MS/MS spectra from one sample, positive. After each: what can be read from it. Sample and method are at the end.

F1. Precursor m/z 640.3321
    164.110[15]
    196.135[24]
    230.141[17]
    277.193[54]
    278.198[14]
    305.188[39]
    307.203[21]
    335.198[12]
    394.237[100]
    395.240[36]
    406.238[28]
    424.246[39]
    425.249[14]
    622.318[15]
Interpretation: Neutral losses: H2O to 622.318. Formula candidates: C36H50NO7S+ (score 0.10, explains 97%). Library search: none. Eluted at 1.7 min.

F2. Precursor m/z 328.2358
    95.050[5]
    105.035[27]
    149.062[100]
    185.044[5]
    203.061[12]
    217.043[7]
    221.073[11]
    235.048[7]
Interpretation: Formula: undetermined. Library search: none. Eluted at 2.2 min.

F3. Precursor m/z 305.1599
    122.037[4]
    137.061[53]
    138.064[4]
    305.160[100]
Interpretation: [M+Na]+ of C12H26O7, probably Hexaethylene glycol, OCCOCCOCCOCCOCCOCCO. This ion alone may not settle the call. Eluted at 2.1 min.
Annotated peaks: 305.160 precursor; 137.061 C8H9O2+ loss of C4H17NaO5

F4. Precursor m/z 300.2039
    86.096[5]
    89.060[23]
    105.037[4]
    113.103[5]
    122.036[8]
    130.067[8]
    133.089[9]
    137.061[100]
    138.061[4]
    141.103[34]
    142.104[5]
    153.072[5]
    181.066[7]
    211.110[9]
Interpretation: [M+NH4]+ of C12H26O7, probably Hexaethylene glycol, OCCOCCOCCOCCOCCOCCO. A better scan would help confirm this. Eluted at 2.1 min.
Annotated peaks: 137.061 C8H9O2+ loss of C4H21NO5; 89.060 C4H9O2+
Candidates for C12H26O7 [M+NH4]+, with the chance of each: Hexaethylene glycol, OCCOCCOCCOCCOCCOCCO (0.79); not listed (0.21)

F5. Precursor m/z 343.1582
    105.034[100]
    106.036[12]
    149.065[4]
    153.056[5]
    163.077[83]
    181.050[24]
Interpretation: [M+H]+ of C20H22O5; best candidate, uncertain: Di(propylene glycol) dibenzoate, CC(COCC(C)OC(=O)c1ccccc1)OC(=O)c1ccccc1. Eluted at 1.8 min.
Annotated peaks: 181.050 C9H9O4+ loss of C11H14O; 163.077 C10H11O2+ loss of C10H12O3; 153.056 C8H9O3+ loss of C12H14O2; 105.034 C7H5O+
Candidates for C20H22O5 [M+H]+, with the chance of each: Di(propylene glycol) dibenzoate, CC(COCC(C)OC(=O)c1ccccc1)OC(=O)c1ccccc1 (0.59); 2-(2-benzoyloxypropoxy)propyl benzoate, CC(COC(=O)c1ccccc1)OCC(C)OC(=O)c1ccccc1 (0.11); 3-(3-benzoyloxypropoxy)propyl benzoate, O=C(OCCCOCCCOC(=O)c1ccccc1)c1ccccc1 (0.10); 2-(1-benzoyloxypropan-2-yloxy)propyl benzoate, CC(COC(=O)c1ccccc1)OC(C)COC(=O)c1ccccc1 (0.09); not listed (0.11)

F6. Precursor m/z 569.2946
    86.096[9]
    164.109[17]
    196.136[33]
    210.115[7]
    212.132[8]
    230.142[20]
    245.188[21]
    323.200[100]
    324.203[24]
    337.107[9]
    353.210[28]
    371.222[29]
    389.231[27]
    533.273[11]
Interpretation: Neutral losses: 2 H2O to 533.273, C6H12O6 to 389.231, C12H20O10 to 245.188. Fragments with one fitting formula: 86.096 C5H12N+. Formula: undetermined. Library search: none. Eluted at 2.0 min.

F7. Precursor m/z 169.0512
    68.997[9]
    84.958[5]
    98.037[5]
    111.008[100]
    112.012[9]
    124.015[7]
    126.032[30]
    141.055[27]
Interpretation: [M+H]+ of C8H8O4; best candidate, uncertain: 2,6-Dimethoxyquinone, COC1=CC(=O)C=C(OC)C1=O. Class: Organooxygen compounds. Eluted at 1.9 min.
Annotated peaks: 141.055 C7H9O3+ loss of CO; 111.008 C5H3O3+ loss of C3H6O; 68.997 C3HO2+ loss of C5H8O2
Candidates for C8H8O4 [M+H]+, with the chance of each: 2,6-Dimethoxyquinone, COC1=CC(=O)C=C(OC)C1=O (0.60); 2,5-Dimethoxy-1,4-benzoquinone, COC1=CC(=O)C(OC)=CC1=O (0.14); 4,5-dimethoxycyclohexa-3,5-diene-1,2-dione, COC1=CC(=O)C(=O)C=C1OC (0.05); 3,5-dimethoxycyclohexa-3,5-diene-1,2-dione, COC1=CC(=O)C(=O)C(OC)=C1 (0.04); not listed (0.17)

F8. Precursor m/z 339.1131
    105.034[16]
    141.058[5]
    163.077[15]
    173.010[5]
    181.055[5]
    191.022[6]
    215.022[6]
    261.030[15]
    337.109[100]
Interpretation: [M+Na]+ of C18H18O5; best candidate, uncertain: Diethylene glycol dibenzoate, O=C(OCCOCCOC(=O)c1ccccc1)c1ccccc1. The selected precursor is its M+2 isotope peak. Eluted at 1.9 min.

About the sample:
Organism: Homo sapiens
Acquired on: maXis
Preparation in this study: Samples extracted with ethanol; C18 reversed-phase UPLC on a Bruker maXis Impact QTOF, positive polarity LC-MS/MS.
Material: feces
Method: C18 RP-UPLC maXis Impact positive mode
Clinical group: healthy late preterm infant
Repository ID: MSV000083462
